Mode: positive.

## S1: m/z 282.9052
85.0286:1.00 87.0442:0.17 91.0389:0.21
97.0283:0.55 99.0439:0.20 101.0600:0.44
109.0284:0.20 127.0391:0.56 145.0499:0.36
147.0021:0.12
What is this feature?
No annotation. Retention time: 37 s.

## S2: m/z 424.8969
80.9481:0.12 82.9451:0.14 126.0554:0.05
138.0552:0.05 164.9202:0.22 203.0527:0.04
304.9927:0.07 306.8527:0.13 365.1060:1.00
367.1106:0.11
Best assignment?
Likely inorganic or metal-containing ion. Retention time: 38 s.

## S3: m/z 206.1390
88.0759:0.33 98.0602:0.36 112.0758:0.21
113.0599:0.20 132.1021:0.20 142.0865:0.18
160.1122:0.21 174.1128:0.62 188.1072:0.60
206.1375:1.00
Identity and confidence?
[M+H]+ of C9H19NO4; a weak lead is 4-(dimethylamino)-2-methoxy-6-methyloxane-3,5-diol, COC1OC(C)C(O)C(N(C)C)C1O or something close to it. Retention time: 41 s.
Annotated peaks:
  206.1375: C9H20NO4+ (precursor)
  174.1128: C8H16NO3+ loss of CH4O
  142.0865: C7H12NO2+ loss of C2H8O2
  132.1021: C6H14NO2+ loss of C3H6O2
  113.0599: C6H9O2+ loss of C3H11NO2
  112.0758: C6H10NO+ loss of C3H10O3
  98.0602: C5H8NO+ loss of C4H12O3
  88.0759: C4H10NO+ loss of C5H10O3
Ranked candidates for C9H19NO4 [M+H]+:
  27% 4-(dimethylamino)-2-methoxy-6-methyloxane-3,5-diol, COC1OC(C)C(O)C(N(C)C)C1O
  73% not listed

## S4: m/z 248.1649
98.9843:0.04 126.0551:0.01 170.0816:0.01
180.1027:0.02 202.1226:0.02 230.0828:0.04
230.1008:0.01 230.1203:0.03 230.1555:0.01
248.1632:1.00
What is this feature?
Losses from the precursor: H2O to 230.1555, C2H6O to 202.1226, C5H8 to 180.1027. Low-mass fragments fit 126.0551 C6H8NO2+. Retention time: 45 s.

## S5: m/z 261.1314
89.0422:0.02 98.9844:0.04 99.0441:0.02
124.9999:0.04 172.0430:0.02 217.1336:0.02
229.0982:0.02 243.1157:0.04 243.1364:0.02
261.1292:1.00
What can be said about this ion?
Low-mass fragments fit 99.0441 C5H7O2+. Retention time: 46 s.

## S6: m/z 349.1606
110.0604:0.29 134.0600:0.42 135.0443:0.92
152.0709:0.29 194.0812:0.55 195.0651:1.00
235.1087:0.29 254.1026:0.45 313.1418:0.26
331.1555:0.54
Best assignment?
C14H25N2O8+; most likely C14H24N2O8 as [M+H]+. No structure assigned. Retention time: 64 s.
Annotated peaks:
  254.1026: C12H16NO5+ loss of C2H9NO3
  235.1087: C12H15N2O3+ loss of C2H10O5
  152.0709: C8H10NO2+ loss of C6H15NO6
  135.0443: C8H7O2+
  134.0600: C8H8NO+
  110.0604: C6H8NO+

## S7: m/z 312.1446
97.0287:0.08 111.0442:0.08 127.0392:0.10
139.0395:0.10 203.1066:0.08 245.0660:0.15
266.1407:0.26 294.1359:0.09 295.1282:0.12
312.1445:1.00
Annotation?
The ion is C15H22NO6+. Retention time: 67 s.
Annotated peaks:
  312.1445: C15H22NO6+ (precursor)
  203.1066: C13H15O2+ loss of C2H7NO4
  139.0395: C7H7O3+ loss of C8H15NO3
  127.0392: C6H7O3+ loss of C9H15NO3
  111.0442: C6H7O2+
  97.0287: C5H5O2+

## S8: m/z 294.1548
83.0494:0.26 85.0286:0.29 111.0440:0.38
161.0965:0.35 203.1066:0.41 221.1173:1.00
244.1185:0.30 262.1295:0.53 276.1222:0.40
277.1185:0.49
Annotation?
Tentative composition C12H24NO7+. Retention time: 81 s.
Annotated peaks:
  262.1295: C11H20NO6+ loss of CH4O
  244.1185: C11H18NO5+ loss of CH6O2
  161.0965: C11H13O+ loss of CH11NO6
  111.0440: C6H7O2+ loss of C6H17NO5
  85.0286: C4H5O2+
  83.0494: C5H7O+

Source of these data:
Source given for the study: Ocean Environmental Samples
Instrument: Q Exactive
Sample: method: Q Exactive
Dataset: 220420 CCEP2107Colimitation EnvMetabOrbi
Tags: Ocean
